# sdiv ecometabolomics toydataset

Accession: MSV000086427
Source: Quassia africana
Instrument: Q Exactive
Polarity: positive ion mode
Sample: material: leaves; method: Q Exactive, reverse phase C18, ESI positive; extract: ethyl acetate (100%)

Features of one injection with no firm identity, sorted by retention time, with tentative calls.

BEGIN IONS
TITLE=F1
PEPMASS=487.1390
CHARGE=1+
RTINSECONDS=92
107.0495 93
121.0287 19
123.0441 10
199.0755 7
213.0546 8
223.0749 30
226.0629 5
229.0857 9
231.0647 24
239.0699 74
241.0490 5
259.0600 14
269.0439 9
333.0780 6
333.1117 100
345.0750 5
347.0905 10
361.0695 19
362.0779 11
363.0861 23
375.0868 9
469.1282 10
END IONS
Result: C28H23O8+; most likely C28H22O8 as [M+H]+. No structure assigned.

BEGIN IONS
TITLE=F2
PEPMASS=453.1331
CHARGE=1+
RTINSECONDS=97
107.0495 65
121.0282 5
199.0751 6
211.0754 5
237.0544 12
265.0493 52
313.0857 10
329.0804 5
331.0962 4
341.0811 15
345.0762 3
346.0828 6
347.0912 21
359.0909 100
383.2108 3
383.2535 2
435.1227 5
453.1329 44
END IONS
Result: C28H21O6+; most likely C28H20O6 as [M+H]+. No structure assigned.

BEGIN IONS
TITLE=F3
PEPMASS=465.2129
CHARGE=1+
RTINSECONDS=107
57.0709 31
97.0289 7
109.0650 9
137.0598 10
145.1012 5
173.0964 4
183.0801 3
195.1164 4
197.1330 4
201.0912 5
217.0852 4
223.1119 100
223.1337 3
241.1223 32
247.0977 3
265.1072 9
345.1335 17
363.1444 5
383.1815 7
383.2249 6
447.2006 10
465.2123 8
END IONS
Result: Best ion formula, uncertain: C24H33O9+. Confidence 0.61.
Fragment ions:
465.2123: C24H33O9+ precursor
363.1444: C19H23O7+
345.1335: C19H21O6+
265.1072: C14H17O5+
241.1223: C16H17O2+
223.1119: C16H15O+
201.0912: C13H13O2+
197.1330: C15H17+
173.0964: C12H13O+
145.1012: C11H13+
137.0598: C8H9O2+
109.0650: C7H9O+
97.0289: C5H5O2+
57.0709: C4H9+
